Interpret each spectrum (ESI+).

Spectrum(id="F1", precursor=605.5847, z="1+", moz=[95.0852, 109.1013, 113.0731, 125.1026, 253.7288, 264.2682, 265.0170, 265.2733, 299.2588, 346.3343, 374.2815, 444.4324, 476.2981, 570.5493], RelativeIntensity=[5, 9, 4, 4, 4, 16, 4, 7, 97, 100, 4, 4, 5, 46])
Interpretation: Likely inorganic or metal-containing ion. This scan alone may not settle the call. (p = 0.78). It comes off at 22.7 min.

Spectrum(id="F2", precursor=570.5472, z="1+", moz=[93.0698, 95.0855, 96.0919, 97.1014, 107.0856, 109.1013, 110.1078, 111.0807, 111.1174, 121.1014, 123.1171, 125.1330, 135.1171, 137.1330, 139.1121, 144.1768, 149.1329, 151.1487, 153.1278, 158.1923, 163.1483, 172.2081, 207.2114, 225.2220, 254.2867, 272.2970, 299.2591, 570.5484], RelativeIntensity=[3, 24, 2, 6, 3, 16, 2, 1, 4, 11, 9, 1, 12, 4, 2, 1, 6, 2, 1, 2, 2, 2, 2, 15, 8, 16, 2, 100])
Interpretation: Low-mass fragments fit 163.1483 C12H19+, 153.1278 C10H17O+, 151.1487 C11H19+, 149.1329 C11H17+, 139.1121 C9H15O+, 137.1330 C10H17+, 135.1171 C10H15+, 125.1330 C9H17+, 123.1171 C9H15+, 121.1014 C9H13+, 111.1174 C8H15+, 111.0807 C7H11O+, 109.1013 C8H13+, 107.0856 C8H11+, 97.1014 C7H13+, 95.0855 C7H11+, 93.0698 C7H9+. It comes off at 22.7 min.

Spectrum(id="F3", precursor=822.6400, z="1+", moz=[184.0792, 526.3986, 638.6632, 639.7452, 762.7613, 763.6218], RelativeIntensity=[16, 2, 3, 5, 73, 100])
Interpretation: Likely formula C48H88NO7P ([M+H]+, ion C48H89NO7P+). This scan alone may not settle the call. (p = 0.74). It comes off at 22.8 min.
Peak assignments: 763.6218 C46H86NO5P+•

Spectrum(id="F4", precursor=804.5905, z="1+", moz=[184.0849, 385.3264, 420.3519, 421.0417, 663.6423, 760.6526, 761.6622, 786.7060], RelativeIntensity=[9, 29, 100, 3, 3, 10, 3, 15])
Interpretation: Ion formula C47H83NO7P+; adduct and structure open. Likely class: Glycerophospholipids. This scan alone may not settle the call. (p = 0.98). It comes off at 22.8 min.

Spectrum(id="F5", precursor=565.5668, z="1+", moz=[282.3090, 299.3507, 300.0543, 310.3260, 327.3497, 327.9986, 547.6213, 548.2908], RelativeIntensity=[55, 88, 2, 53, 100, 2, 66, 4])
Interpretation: Ion formula C36H73N2O2+; adduct and structure open. This scan alone may not settle the call. Much of the strong signal is not assigned to this ion. It comes off at 22.8 min.

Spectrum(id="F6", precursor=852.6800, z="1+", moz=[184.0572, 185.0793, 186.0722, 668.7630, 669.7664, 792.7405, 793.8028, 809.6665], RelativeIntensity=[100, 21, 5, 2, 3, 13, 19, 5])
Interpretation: Best ion formula, uncertain: C50H95NO7P+. This scan alone may not settle the call. It comes off at 22.9 min.

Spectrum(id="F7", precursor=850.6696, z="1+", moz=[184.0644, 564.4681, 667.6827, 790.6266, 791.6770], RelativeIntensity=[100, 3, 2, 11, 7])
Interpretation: A weak lead: PC 42:3, C50H94NO8P, [M+H-H2O]+. This scan alone may not settle the call. (p = 0.67). It comes off at 23.0 min.
Peak assignments: 790.6266 C48H87O6P+•

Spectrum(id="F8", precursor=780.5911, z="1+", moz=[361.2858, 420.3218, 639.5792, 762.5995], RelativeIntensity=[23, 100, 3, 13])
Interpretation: Ion formula C45H83NO7P+; adduct and structure open. It comes off at 23.1 min.

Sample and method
Source: Homo sapiens
Acquired on: LTQ Velos ETD
Method: LC-MS/MS lipidomics, positive mode
Material: blood plasma
Dataset: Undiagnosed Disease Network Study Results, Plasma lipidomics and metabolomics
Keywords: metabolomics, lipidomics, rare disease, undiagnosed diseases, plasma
